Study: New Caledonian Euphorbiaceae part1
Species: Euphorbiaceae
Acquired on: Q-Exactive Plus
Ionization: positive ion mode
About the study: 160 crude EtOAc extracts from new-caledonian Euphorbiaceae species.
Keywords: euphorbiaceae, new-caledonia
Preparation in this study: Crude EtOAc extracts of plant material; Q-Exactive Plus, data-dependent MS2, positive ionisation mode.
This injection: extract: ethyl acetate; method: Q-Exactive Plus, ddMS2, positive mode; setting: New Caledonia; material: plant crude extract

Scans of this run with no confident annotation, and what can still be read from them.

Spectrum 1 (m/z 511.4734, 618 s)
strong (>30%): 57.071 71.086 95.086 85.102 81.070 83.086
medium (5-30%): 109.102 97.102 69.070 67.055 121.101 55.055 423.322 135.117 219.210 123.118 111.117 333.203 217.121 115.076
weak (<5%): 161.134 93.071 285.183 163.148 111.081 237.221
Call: By mass alone: 135.117 C10H15+, 123.118 C9H15+, 115.076 C6H11O2+, 111.117 C8H15+, 109.102 C8H13+, 97.102 C7H13+, 95.086 C7H11+, 85.102 C6H13+, 83.086 C6H11+, 81.070 C6H9+, 71.086 C5H11+, 69.070 C5H9+, 67.055 C5H7+. No confident formula. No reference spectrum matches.

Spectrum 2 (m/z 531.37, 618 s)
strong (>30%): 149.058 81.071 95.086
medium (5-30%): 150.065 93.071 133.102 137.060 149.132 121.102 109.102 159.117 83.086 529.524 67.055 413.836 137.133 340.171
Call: By mass alone: 159.117 C12H15+, 149.132 C11H17+, 133.102 C10H13+, 109.102 C8H13+, 95.086 C7H11+, 93.071 C7H9+, 83.086 C6H11+, 81.071 C6H9+, 67.055 C5H7+. No confident formula. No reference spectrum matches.

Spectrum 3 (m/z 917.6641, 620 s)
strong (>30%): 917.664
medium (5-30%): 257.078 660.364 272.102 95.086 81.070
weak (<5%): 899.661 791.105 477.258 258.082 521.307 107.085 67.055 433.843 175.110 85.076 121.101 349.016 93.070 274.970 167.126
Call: By mass alone: 107.085 C8H11+, 95.086 C7H11+, 93.070 C7H9+, 85.076 C4H9N2+, 81.070 C6H9+. No confident formula. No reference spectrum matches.

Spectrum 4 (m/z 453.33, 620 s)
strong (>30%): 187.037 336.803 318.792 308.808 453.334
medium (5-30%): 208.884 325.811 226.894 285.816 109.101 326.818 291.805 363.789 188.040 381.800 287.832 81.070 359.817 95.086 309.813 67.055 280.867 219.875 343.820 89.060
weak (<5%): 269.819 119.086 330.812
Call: By mass alone: 109.101 C8H13+, 95.086 C7H11+, 89.060 C4H9O2+, 81.070 C6H9+, 67.055 C5H7+. No confident formula. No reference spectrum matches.

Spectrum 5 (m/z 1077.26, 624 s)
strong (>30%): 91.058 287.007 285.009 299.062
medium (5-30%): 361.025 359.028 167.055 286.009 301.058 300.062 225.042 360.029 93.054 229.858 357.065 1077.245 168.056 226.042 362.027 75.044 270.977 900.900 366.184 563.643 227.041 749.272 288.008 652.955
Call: By mass alone: 93.054 C3H9O3+, 75.044 C3H7O2+. No confident formula. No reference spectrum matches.

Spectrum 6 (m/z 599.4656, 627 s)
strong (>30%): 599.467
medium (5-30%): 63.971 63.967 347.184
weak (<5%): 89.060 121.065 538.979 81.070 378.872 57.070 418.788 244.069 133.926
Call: By mass alone: 121.065 C8H9O+, 89.060 C4H9O2+, 81.070 C6H9+, 57.070 C4H9+. No confident formula. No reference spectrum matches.

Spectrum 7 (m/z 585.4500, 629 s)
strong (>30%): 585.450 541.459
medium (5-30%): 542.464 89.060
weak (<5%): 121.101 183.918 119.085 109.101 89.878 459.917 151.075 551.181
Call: By mass alone: 109.101 C8H13+, 89.060 C4H9O2+. No confident formula. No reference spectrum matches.

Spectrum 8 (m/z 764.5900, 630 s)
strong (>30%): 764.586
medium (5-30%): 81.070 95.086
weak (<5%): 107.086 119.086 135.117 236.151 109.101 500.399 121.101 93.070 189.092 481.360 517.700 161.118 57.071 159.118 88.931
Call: By mass alone: 161.118 C8H17O3+, 159.118 C12H15+, 135.117 C10H15+, 119.086 C9H11+, 109.101 C8H13+, 107.086 C8H11+, 95.086 C7H11+, 93.070 C7H9+, 81.070 C6H9+. No confident formula. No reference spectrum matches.

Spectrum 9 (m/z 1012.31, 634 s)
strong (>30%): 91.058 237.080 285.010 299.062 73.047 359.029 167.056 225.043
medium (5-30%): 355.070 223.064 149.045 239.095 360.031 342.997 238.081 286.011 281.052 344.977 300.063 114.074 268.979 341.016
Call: Likely siloxane background ion.

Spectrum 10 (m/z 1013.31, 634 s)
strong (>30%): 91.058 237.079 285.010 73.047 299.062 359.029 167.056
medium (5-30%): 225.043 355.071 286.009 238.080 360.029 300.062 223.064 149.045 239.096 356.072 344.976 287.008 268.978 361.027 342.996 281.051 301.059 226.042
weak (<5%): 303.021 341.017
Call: Likely siloxane background ion.

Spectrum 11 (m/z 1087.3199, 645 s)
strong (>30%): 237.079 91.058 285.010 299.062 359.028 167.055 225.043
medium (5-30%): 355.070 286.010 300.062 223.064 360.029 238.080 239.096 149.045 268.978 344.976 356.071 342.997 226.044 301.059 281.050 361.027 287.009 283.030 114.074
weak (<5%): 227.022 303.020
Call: Likely siloxane background ion.

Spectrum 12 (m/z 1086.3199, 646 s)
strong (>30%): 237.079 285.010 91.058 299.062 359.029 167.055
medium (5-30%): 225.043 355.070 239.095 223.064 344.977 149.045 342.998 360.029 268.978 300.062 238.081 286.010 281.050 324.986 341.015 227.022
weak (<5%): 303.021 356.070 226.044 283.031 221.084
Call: Likely siloxane background ion.

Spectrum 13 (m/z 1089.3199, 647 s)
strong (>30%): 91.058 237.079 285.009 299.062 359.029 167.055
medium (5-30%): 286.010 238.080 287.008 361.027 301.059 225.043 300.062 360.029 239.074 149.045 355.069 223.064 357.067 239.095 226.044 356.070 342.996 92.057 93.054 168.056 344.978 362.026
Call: By mass alone: 168.056 C10H6N3+, 149.045 C5H9O5+, 93.054 C3H9O3+. No confident formula. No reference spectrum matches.

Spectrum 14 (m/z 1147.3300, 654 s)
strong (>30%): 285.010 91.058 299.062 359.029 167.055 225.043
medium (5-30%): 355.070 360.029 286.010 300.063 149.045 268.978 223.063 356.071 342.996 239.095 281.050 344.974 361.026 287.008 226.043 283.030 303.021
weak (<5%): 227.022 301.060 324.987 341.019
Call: Likely siloxane background ion.

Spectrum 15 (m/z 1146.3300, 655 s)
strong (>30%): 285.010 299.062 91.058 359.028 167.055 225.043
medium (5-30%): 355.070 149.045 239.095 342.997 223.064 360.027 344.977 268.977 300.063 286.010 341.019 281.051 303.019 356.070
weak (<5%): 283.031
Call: Likely siloxane background ion.
